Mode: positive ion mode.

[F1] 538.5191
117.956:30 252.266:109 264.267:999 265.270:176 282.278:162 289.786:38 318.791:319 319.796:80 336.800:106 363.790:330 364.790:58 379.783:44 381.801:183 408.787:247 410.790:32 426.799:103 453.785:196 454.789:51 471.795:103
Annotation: Ion C34H68NO3+, likely [M+H]+ of C34H67NO3; structure open. Some main peaks are unassigned, so the spectrum may be mixed. RT 10.9 min.

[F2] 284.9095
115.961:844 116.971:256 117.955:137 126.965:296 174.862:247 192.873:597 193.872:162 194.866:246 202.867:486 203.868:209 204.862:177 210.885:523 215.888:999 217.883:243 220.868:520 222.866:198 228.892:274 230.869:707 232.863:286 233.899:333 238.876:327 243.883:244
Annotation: Likely inorganic or metal-containing ion. Confidence 0.80. RT 10.9 min.

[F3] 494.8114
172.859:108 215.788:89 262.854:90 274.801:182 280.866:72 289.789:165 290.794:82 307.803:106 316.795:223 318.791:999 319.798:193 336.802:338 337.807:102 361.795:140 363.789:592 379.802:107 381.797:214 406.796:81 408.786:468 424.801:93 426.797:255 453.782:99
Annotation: Likely inorganic or metal-containing ion. Confidence 0.80. RT 11.0 min.

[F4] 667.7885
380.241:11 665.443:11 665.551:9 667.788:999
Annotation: Likely inorganic or metal-containing ion. This scan alone may not settle the call. Confidence 0.59. RT 11.3 min.

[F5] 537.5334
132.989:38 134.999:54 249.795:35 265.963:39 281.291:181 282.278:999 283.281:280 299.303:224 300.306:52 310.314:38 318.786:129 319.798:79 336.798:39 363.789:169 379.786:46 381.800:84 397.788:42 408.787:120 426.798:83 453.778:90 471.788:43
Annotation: [M+H]+ of C34H68N2O2; a weak lead is N-[2-(hexadecanoylamino)ethyl]hexadecanamide, CCCCCCCCCCCCCCCC(=O)NCCNC(=O)CCCCCCCCCCCCCCC or something close to it. This scan alone may not settle the call. Confidence 0.58. RT 11.4 min.
Peaks:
281.291 C18H37N2+
282.278 C18H36NO+
299.303 C18H39N2O+
Ranked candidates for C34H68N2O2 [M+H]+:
N-[2-(hexadecanoylamino)ethyl]hexadecanamide, CCCCCCCCCCCCCCCC(=O)NCCNC(=O)CCCCCCCCCCCCCCC, p=0.58
none of these, p=0.42

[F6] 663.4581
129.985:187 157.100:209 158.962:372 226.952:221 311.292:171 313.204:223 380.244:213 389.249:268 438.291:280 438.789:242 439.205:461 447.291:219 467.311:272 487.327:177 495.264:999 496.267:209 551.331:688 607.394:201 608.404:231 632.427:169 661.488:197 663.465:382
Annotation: [M+H]+ of C42H63O4P; a weak lead is Tris(2,4-di-tert-butylphenyl)phosphate, CC(C)(C)c1ccc(OP(=O)(Oc2ccc(C(C)(C)C)cc2C(C)(C)C)Oc2ccc(C(C)(C)C)cc2C(C)(C)C)c(C(C)(C)C)c1 or something close to it. RT 11.5 min.

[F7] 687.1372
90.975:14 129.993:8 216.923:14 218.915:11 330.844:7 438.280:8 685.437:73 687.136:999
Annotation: Likely inorganic or metal-containing ion. This scan alone may not settle the call. Confidence 0.74. RT 11.6 min.

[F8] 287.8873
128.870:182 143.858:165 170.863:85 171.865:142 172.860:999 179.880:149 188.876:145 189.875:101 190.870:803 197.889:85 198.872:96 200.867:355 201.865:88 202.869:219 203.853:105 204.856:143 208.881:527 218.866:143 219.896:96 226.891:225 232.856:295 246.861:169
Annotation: Likely inorganic or metal-containing ion. Confidence 0.80. RT 12.3 min.

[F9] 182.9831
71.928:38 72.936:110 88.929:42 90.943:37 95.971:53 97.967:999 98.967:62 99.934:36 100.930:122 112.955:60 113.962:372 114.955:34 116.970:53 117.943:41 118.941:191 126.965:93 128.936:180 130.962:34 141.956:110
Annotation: Likely inorganic or metal-containing ion. Confidence 0.80. RT 12.4 min.

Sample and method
Source: Homo sapiens
Acquired on: maXis
Preparation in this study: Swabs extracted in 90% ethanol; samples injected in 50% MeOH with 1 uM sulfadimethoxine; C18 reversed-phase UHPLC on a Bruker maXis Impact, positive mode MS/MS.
Run details: treatment: after probiotic supplement; material: vaginal swab; method: C18 RP-UHPLC, positive, Bruker maXis Impact; clinical group: pregnant
Project: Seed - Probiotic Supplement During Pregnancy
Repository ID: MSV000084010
